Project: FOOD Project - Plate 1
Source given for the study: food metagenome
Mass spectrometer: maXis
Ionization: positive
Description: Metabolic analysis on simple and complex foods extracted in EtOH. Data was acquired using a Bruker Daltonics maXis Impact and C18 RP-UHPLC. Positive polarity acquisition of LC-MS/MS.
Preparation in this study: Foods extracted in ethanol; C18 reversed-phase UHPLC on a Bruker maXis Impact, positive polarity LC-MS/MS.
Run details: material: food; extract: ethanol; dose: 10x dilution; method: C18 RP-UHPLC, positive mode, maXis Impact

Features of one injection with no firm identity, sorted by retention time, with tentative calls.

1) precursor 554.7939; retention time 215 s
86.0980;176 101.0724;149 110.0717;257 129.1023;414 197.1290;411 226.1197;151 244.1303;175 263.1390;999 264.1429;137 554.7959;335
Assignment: Small ions: 110.0717 C5H8N3+, 101.0724 C4H9N2O+. No confident formula. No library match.

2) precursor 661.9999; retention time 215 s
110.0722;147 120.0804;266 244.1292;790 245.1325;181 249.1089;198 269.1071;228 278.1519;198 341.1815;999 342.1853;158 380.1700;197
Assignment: No confident formula. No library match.

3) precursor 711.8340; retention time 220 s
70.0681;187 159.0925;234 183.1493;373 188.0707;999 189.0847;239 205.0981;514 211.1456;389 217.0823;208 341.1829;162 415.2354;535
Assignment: Small ions: 159.0925 C10H11N2+. No confident formula. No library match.

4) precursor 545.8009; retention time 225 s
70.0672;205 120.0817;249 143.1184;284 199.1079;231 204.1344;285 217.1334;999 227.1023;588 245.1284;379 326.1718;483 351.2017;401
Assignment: Small ions: 120.0817 C8H10N+. No confident formula. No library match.

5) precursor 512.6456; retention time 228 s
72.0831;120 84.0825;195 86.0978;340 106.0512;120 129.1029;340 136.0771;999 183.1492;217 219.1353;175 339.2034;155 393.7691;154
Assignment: Small ions: 136.0771 C8H10NO+, 106.0512 C3H8NO3+, 86.0978 C5H12N+. No confident formula. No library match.

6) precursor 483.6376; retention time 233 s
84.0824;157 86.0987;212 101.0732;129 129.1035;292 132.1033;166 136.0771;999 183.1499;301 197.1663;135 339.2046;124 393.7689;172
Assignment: Small ions: 136.0771 C8H10NO+, 132.1033 C6H14NO2+, 129.1035 C6H13N2O+. No confident formula. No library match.

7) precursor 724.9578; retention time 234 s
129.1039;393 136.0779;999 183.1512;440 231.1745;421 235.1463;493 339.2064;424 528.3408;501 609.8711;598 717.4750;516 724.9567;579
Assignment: Small ions: 129.1039 C6H13N2O+. No confident formula. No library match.

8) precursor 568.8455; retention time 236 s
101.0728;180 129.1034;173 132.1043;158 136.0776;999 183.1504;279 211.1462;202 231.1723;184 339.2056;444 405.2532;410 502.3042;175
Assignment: Small ions: 136.0776 C8H10NO+, 129.1034 C6H13N2O+. No confident formula. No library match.

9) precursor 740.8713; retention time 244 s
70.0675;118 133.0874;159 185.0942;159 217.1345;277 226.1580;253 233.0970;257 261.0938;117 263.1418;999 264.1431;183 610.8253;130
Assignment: Small ions: 133.0874 C6H13O3+. No confident formula. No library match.

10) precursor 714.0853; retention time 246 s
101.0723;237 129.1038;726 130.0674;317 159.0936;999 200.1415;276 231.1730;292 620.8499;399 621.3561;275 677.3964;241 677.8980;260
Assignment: Small ions: 129.1038 C6H13N2O+, 101.0723 C4H9N2O+. No confident formula. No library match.

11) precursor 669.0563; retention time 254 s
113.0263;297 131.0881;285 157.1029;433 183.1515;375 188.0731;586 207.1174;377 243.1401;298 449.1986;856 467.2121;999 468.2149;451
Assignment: Small ions: 157.1029 C12H13+. No confident formula. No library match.

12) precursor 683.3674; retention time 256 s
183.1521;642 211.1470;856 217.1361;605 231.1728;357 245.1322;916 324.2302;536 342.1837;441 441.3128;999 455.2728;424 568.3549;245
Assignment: No confident formula. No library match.

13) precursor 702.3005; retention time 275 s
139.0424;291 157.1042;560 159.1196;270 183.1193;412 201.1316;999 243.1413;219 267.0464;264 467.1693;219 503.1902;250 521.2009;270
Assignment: No confident formula. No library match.

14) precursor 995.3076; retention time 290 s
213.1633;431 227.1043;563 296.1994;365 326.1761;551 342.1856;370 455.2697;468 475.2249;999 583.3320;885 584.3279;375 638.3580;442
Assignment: No confident formula. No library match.

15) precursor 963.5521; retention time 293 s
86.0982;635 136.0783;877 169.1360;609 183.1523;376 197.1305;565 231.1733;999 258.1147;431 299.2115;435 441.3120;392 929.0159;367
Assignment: No confident formula. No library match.

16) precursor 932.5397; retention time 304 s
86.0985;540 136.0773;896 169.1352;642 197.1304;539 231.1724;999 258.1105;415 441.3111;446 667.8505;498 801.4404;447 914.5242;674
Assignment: Small ions: 169.1352 C9H17N2O+, 136.0773 C8H10NO+. No confident formula. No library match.

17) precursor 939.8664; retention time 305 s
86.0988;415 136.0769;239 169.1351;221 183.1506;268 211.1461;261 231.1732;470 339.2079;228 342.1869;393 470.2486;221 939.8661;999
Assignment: Small ions: 169.1351 C9H17N2O+, 136.0769 C8H10NO+. No confident formula. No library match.

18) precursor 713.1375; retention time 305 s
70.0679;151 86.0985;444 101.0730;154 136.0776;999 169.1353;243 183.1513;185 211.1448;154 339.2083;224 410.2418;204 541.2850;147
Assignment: Small ions: 169.1353 C9H17N2O+. No confident formula. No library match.

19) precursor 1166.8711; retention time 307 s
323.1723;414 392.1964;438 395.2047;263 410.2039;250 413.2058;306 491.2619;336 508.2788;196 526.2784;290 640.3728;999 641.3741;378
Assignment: No confident formula. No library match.

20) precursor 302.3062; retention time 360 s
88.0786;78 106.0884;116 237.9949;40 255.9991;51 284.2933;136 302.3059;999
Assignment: Ion formula C18H40NO2+; adduct and structure open.

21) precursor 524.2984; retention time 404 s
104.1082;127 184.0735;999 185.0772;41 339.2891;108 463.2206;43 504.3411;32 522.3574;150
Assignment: A weak lead: PC 16:1;O, C24H46NO9P, [M+H]+.

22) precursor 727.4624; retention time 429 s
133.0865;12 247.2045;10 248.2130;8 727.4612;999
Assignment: [M+Na]+ of C37H68O12; a weak lead is CCCCCCCCCc1ccc(OCCOCCOCCOCCOCCOCCOCCOCCOCCOCCOCCO)cc1 or something close to it. This ion alone may not settle the call.

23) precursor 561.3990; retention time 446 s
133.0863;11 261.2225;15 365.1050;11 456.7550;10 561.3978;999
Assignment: Main product ions: 261.2225 C18H29O+, 133.0863 C6H13O3+. Likely Octaethylene glycol monododecyl ether, CCCCCCCCCCCCOCCOCCOCCOCCOCCOCCOCCOCCO or a close isomer (C28H58O9, [M+Na]+).
Candidates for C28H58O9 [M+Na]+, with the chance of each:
  Octaethylene glycol monododecyl ether, CCCCCCCCCCCCOCCOCCOCCOCCOCCOCCOCCOCCO 0.81
  something else 0.19

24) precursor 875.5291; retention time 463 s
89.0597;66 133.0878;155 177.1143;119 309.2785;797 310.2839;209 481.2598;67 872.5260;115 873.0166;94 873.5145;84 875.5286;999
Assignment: Small ions: 133.0878 C6H13O3+, 89.0597 C4H9O2+. No confident formula. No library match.

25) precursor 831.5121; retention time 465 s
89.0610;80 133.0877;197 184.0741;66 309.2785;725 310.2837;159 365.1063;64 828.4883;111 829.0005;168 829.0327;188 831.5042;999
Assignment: Small ions: 133.0877 C6H13O3+, 89.0610 C4H9O2+. No confident formula. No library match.

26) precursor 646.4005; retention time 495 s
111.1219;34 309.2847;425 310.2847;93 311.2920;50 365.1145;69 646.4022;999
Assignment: No confident formula. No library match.

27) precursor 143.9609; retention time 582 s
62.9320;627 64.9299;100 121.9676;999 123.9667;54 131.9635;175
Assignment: Likely inorganic or metal-containing ion.

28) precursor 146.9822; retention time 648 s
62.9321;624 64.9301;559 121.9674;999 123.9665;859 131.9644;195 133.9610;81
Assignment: Likely inorganic or metal-containing ion.

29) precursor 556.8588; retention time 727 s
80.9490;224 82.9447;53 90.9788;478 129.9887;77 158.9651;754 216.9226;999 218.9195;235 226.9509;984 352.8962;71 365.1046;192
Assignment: Likely inorganic or metal-containing ion.

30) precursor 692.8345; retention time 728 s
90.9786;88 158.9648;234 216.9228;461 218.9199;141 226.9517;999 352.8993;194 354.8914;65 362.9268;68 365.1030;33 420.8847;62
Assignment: Likely inorganic or metal-containing ion.

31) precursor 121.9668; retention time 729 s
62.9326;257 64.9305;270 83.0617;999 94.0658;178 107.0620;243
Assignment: No confident formula. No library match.
